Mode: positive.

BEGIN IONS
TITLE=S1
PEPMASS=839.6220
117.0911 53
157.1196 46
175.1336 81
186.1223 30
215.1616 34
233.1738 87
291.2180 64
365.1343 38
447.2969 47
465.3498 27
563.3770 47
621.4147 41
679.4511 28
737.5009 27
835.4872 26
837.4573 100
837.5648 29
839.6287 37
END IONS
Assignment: Small ions: 117.0911 C6H13O2+. Retention time: 613 s.

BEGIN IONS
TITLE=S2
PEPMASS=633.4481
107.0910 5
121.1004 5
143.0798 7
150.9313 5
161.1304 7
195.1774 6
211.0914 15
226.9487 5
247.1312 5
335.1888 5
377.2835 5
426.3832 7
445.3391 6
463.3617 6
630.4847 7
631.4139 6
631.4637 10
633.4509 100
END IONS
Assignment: Best ion formula, uncertain: C39H62NaO5+. This ion alone may not settle the call. Retention time: 617 s.

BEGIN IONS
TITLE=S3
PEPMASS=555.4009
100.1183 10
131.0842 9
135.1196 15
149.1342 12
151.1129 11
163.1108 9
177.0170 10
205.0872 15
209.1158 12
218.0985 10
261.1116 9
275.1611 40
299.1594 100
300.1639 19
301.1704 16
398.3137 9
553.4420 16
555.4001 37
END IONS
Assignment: No annotation. Retention time: 618 s.

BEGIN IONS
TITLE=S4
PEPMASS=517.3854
85.0618 6
93.0710 7
95.0490 7 C6H7O+
95.0915 7
105.0364 7
108.0934 7
121.0637 6 C8H9O+
135.1270 8
157.1036 7
167.1474 9
231.0991 9 C12H16NaO3+
233.1130 100 C12H18NaO3+
233.1571 6
234.1145 8
235.1302 45 C12H20NaO3+
261.1411 15
515.4070 14
517.3884 31 C30H54NaO5+ (precursor)
END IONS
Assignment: Best ion formula, uncertain: C30H54NaO5+. This ion alone may not settle the call. Estimated probability 0.67. Retention time: 618 s.

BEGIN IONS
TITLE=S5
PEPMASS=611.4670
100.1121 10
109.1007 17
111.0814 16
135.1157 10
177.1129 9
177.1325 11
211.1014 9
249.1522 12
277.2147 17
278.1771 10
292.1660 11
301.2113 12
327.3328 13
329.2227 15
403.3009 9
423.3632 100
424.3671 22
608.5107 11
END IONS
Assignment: Best ion formula, uncertain: C39H63O5+. A better scan would help confirm this. Retention time: 619 s.

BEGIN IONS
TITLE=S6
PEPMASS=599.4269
96.0806 5
137.1327 6 C10H17+
151.1123 8 C10H15O+
171.1203 5
173.0972 5
173.1357 7
197.0796 5 C10H13O4+
250.1534 5
315.1523 7
317.1736 100 C19H25O4+
318.1764 18
319.1840 27
342.1667 5
343.3895 5
345.2090 8
355.3259 5
483.3453 5 C29H48NaO4+ (C6H12O2 lost)
597.4836 8
END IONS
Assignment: Best ion formula, uncertain: C35H60NaO6+. Estimated probability 0.81. Retention time: 619 s.

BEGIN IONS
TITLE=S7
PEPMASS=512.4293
95.0849 17 C7H11+
99.0449 29
105.0719 24
107.0855 12 C8H11+
113.0599 81 C6H9O2+
119.0852 18 C9H11+
125.0624 15
129.0538 12 C6H9O3+
131.0828 18
133.1017 90 C10H13+
149.0928 14
151.1091 36
157.1016 24 C12H13+
165.1246 21
175.1119 90 C12H15O+
176.1167 12
193.1214 100 C12H17O2+
211.1322 74 C12H19O3+
END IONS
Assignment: Best ion formula, uncertain: C30H58NO5+. Estimated probability 0.61. Retention time: 620 s.

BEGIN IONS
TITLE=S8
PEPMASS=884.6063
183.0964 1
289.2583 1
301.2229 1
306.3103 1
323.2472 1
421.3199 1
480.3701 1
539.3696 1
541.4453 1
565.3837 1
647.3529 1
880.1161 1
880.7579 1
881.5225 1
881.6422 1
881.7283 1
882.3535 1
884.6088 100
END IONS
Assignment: Composition C46H87NNaO13+; not identified further. This ion alone may not settle the call. Retention time: 620 s.

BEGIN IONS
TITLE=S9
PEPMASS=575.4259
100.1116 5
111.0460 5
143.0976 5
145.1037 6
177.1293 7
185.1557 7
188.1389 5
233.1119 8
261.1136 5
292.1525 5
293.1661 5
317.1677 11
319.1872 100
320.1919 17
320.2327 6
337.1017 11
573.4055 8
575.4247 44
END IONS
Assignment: Best ion formula, uncertain: C35H59O6+. A better scan would help confirm this. Retention time: 623 s.

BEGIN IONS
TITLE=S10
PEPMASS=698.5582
95.0814 7
119.0865 8
177.0117 6
177.1159 7
191.1185 7
201.1264 7 C14H17O+
239.1569 12
250.2538 19
262.2522 100 C18H32N+
263.2576 14
280.2537 9
311.2979 7
417.2345 6
518.4850 12 C38H62+•
680.5453 9 C40H74NO7+ (H2O lost)
695.5355 31
696.5468 22
698.5655 25
END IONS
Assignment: A weak lead: HexCer 34:2;O2, C40H75NO8, [M+H]+. A better scan would help confirm this. Estimated probability 0.63. Retention time: 624 s.

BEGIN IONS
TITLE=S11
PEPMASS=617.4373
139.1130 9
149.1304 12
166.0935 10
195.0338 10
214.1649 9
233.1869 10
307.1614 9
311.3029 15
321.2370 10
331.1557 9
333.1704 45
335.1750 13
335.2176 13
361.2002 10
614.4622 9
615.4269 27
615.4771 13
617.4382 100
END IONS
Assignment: Not annotated. Retention time: 625 s.

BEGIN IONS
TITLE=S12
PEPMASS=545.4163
81.0682 8
111.0791 6
181.0810 7
185.1292 6
233.0804 7
233.1195 7
259.1206 6
261.1441 100 C14H22NaO3+
261.2242 8
262.1542 30
263.1206 6
274.1641 6
283.2678 16
284.2680 7
289.1748 10
337.1143 7
543.4235 7
545.4103 45 C32H58NaO5+ (precursor)
END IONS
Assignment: Best ion formula, uncertain: C32H58NaO5+. A better scan would help confirm this. Estimated probability 0.78. Retention time: 627 s.

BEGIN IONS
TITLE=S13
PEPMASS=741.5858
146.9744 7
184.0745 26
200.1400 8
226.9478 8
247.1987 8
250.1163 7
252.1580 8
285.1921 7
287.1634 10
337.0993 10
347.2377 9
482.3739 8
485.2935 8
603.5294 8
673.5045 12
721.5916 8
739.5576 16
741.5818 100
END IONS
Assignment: Best ion formula, uncertain: C40H83N2NaO6P+. This ion alone may not settle the call. Retention time: 628 s.

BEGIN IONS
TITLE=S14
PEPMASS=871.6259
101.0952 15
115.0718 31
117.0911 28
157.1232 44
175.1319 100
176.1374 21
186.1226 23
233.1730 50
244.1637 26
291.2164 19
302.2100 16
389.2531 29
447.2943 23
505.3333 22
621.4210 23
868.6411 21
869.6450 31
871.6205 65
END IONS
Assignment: Small ions: 117.0911 C6H13O2+. Retention time: 630 s.

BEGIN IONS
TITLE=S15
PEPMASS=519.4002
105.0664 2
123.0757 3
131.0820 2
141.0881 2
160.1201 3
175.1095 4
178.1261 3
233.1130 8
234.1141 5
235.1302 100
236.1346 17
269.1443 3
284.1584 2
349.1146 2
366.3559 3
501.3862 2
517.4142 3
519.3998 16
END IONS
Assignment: Best ion formula, uncertain: C32H55O5+. May be an in-source fragment. Some main peaks are unassigned, so the spectrum may be mixed. Retention time: 634 s.

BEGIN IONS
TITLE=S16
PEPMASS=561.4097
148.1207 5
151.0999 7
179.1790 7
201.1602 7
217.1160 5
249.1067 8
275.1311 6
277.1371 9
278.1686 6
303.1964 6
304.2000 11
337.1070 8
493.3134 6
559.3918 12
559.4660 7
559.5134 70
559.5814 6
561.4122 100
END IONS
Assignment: Best ion formula, uncertain: C34H57O6+. A better scan would help confirm this. Retention time: 637 s.

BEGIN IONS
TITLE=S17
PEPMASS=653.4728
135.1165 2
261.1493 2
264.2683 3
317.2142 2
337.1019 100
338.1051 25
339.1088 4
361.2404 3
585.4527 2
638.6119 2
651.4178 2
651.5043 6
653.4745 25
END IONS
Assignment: Best ion formula, uncertain: C39H66NaO6+. This ion alone may not settle the call. Retention time: 638 s.

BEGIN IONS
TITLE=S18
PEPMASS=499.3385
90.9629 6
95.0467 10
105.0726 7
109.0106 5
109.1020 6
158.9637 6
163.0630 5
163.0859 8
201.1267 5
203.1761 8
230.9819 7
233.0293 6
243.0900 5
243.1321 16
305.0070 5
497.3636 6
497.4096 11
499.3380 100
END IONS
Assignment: Best ion formula, uncertain: C29H48NaO5+. This ion alone may not settle the call. Retention time: 642 s.

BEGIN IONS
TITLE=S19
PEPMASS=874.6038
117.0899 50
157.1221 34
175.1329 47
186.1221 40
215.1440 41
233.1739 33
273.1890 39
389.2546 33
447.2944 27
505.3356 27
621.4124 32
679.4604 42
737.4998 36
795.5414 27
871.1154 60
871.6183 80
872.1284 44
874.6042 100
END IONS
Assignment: Small ions: 157.1221 C9H17O2+. Retention time: 644 s.

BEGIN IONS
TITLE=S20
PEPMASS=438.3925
54.0068 9
91.0533 21 C7H7+
93.0700 28 C7H9+
94.0781 11
95.0531 12
95.0856 26 C7H11+
96.0883 11
105.0035 10
107.0853 8 C8H11+
117.0704 19 C9H9+
119.0854 17 C9H11+
124.0866 8
137.0952 100 C9H13O+
138.0995 17
152.9944 8
163.0002 8
177.0901 11 C11H13O2+
232.1160 8
END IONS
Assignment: Best ion formula, uncertain: C27H52NO3+. Estimated probability 0.54. Retention time: 645 s.

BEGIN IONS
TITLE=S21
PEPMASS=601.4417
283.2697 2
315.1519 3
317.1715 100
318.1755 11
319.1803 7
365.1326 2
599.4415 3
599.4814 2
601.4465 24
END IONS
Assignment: Best ion formula, uncertain: C37H61O6+. A better scan would help confirm this. Some main peaks are unassigned, so the spectrum may be mixed. Retention time: 645 s.

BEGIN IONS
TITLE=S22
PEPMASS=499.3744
79.0536 4 C6H7+
93.0691 6 C7H9+
97.0652 3 C6H9O+
105.0683 3
106.0734 3
133.0985 6
134.1079 3
135.1057 3
158.1193 4
175.1048 4
215.1025 67 C12H16NaO2+
216.1024 7
243.1020 4
252.8728 3
260.1600 3
496.4130 4
497.4207 8
499.3759 100 C30H52NaO4+ (precursor)
END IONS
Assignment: Best ion formula, uncertain: C30H52NaO4+. Estimated probability 0.56. Retention time: 646 s.

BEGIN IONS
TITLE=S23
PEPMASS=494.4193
91.0548 10 C7H7+
97.0634 3
99.0434 17 C5H7O2+
101.0608 3
105.0694 24 C8H9+
119.0501 4
119.0843 27 C9H11+
131.0853 3
133.1011 100 C10H13+
134.1066 7
142.0779 16 C11H10+•
147.1167 30 C11H15+
151.0770 4
151.1113 3
157.1003 13 C12H13+
175.1119 32 C12H15O+
176.1138 6
193.1217 25 C12H17O2+
END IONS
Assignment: Best ion formula, uncertain: C30H56NO4+. This ion alone may not settle the call. Estimated probability 0.78. Retention time: 647 s.

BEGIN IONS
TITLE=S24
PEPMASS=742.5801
250.2486 11
262.2519 100 C18H32N+
263.2563 9
280.2616 20 C18H34NO+
300.2887 12 C18H38NO2+
397.3768 8
429.3203 8 C24H45O6+
532.5114 9
544.5027 31
545.5015 17
546.5265 18
562.5135 16
563.5263 14
571.3981 9
724.5576 11
739.5390 12
740.5518 8
742.5845 9 C42H80NO9+ (precursor)
END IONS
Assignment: Likely formula C42H79NO9 ([M+H]+, ion C42H80NO9+). Class: Sphingolipids. Estimated probability 0.88. Retention time: 650 s.

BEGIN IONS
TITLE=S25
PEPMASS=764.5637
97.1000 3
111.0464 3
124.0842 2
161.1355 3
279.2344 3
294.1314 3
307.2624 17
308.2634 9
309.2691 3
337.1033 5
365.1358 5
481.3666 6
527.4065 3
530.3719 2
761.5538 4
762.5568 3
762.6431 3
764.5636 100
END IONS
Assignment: Composition C42H79NNaO9+; not identified further. This ion alone may not settle the call. Retention time: 651 s.

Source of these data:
Source: Homo sapiens
Acquired on: maXis
Study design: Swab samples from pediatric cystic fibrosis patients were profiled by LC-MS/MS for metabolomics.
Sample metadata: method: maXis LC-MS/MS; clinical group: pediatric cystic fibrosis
Title: Pediatric CF samples
Repository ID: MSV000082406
